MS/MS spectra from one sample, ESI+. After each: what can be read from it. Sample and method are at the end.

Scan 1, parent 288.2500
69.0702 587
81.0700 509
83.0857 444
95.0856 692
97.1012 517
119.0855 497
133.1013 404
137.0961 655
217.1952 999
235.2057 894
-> By mass alone: 83.0857 C6H11+, 81.0700 C6H9+, 69.0702 C5H9+. RT 3.9 min.

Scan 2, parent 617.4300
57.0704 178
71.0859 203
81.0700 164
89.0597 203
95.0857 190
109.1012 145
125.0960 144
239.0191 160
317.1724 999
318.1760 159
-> By mass alone: 109.1012 C8H13+, 95.0857 C7H11+, 89.0597 C4H9O2+, 81.0700 C6H9+, 71.0859 C5H11+, 57.0704 C4H9+. RT 5.3 min.

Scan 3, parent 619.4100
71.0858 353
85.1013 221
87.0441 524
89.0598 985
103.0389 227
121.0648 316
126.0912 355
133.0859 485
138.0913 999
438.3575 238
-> By mass alone: 103.0389 C4H7O3+, 89.0598 C4H9O2+, 87.0441 C4H7O2+, 85.1013 C6H13+, 71.0858 C5H11+. RT 4.4 min.

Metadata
Organism: Homo sapiens
Acquired on: Q Exactive
Study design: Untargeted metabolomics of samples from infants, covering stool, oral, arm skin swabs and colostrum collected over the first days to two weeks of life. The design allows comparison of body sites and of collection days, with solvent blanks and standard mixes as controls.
Sample: material: arm skin swab; time: day 6; extract: ethanol-water (9:1); method: C18 reverse phase, positive ESI, Q Exactive
